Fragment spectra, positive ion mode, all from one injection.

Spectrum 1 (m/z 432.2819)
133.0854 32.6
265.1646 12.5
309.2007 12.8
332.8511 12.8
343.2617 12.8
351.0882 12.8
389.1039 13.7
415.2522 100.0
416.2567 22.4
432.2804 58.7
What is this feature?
Tentative composition C18H42NO10+. This spectrum alone may not be enough to confirm it. Retention 2.7 min.

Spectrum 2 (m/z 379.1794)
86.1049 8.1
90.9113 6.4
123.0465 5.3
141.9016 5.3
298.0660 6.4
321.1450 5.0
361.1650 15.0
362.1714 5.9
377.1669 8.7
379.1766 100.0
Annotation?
Neutral losses: H2O to 361.1650. No formula scored well. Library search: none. Retention 2.8 min.

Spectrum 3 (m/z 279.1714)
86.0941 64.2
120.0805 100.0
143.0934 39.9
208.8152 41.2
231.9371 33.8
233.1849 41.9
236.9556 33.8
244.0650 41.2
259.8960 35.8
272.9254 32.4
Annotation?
By mass alone: 120.0805 C8H10N+. No formula scored well. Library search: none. Retention 2.8 min.

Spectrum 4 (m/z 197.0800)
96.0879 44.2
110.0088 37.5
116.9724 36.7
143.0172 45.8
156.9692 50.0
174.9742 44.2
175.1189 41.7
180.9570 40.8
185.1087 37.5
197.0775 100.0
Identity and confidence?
Composition C8H14NaO4+; not identified further. This ion alone may not settle the call. Much of the strong signal is not assigned to this ion. Retention 2.8 min.

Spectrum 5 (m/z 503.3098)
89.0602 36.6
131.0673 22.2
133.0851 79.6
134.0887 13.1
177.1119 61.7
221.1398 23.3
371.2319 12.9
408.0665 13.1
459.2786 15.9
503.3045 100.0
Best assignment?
[M+H]+ of C22H46O12, probably undecaethylene glycol, OCCOCCOCCOCCOCCOCCOCCOCCOCCOCCOCCO. Retention 2.9 min.

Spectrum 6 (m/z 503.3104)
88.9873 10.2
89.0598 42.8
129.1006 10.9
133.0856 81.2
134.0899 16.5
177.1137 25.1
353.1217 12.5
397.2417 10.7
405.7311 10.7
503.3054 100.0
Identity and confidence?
By mass alone: 89.0598 C4H9O2+. No formula scored well. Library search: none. Retention 2.9 min.

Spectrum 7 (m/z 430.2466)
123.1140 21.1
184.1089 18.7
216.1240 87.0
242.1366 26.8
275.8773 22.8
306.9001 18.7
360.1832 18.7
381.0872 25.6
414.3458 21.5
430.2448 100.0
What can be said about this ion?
Tentative composition C21H36NO8+. This scan alone may not settle the call. Retention 3.1 min.

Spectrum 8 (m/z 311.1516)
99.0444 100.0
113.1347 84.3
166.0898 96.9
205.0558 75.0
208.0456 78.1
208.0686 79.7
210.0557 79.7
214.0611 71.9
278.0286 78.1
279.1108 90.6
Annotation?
By mass alone: 99.0444 C5H7O2+. No formula scored well. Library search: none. Retention 3.2 min.

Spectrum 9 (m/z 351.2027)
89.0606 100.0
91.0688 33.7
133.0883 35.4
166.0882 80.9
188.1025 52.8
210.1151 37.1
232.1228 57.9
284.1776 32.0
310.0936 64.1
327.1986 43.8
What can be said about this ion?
By mass alone: 89.0606 C4H9O2+. No formula scored well. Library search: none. Retention 3.2 min.

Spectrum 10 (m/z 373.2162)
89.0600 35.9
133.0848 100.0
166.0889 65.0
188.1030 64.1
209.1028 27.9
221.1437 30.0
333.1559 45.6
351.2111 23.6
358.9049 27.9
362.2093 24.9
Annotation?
By mass alone: 89.0600 C4H9O2+. No formula scored well. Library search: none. Retention 3.2 min.

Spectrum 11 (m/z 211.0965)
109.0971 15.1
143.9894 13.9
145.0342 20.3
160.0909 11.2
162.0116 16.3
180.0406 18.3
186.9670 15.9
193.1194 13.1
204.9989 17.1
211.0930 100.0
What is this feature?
Composition C9H16NaO4+; not identified further. This ion alone may not settle the call. Retention 3.3 min.

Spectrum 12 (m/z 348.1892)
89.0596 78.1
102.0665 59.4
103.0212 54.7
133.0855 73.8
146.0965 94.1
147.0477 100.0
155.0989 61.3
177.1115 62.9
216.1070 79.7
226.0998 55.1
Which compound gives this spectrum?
By mass alone: 146.0965 C10H12N+, 89.0596 C4H9O2+. No formula scored well. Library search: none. Retention 3.3 min.

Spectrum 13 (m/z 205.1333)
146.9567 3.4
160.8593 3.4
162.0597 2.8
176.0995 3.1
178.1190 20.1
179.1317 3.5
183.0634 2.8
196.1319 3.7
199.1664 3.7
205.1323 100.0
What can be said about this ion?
Tentative composition C10H18N2NaO+. This scan alone may not settle the call. Retention 3.4 min.

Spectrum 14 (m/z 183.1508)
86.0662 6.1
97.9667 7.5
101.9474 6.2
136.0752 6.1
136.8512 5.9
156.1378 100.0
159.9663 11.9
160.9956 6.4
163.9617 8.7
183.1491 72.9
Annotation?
Likely formula C10H18N2O ([M+H]+, ion C10H19N2O+). This scan alone may not settle the call. Retention 3.4 min.
Fragment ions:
156.1378 C9H18NO+ (HCN lost)
183.1491 C10H19N2O+ precursor

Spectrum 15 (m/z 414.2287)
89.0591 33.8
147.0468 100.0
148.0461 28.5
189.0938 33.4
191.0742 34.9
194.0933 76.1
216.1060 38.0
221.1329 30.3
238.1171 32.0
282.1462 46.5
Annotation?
By mass alone: 89.0591 C4H9O2+. No formula scored well. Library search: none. Retention 3.5 min.

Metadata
Source: Homo sapiens
Instrument: maXis
Study design: Skin molecules were sampled by swabbing the hands of volunteers and their mobile phones to test whether traces of a person can be detected on objects. Runs cover several hand samples per volunteer plus one phone sample.
Sample: material: hand skin swab; clinical group: healthy; extract: ethanol-water (1:1); method: C18 reverse phase, ESI positive, maXis
Project: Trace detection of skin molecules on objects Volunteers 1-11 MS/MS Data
Tags: proteomics
